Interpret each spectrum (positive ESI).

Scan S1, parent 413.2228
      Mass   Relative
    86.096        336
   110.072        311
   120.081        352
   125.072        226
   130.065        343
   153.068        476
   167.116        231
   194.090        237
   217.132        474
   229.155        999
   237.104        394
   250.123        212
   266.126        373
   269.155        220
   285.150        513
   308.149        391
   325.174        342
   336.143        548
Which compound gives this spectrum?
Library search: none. No confident formula. Low-mass fragments fit 86.096 C5H12N+. Commonly read as 86.096 (leucine or isoleucine immonium), though other structures fit. Retention time: 4.0 min.

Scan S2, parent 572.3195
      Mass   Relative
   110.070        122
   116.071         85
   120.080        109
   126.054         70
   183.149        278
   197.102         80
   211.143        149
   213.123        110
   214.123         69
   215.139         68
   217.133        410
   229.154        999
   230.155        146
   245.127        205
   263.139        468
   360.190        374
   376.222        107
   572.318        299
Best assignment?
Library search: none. No confident formula. Low-mass fragments fit 116.071 C5H10NO2+. Retention time: 3.8 min.

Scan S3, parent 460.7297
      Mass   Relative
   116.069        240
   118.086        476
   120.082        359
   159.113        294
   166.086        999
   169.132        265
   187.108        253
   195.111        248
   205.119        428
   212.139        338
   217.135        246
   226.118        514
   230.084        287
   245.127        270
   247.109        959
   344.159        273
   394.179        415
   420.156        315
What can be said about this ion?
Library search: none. No confident formula. Low-mass fragments fit 118.086 C5H12NO2+, 116.069 C5H10NO2+. Retention time: 3.6 min.

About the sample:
Source given for the study: environmental samples
Mass spectrometer: maXis
Preparation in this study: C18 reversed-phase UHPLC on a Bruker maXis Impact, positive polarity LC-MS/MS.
Material: bacterial isolate
Setting: cave
Data set: Cave Bacteria Metabolic Profiling
Repository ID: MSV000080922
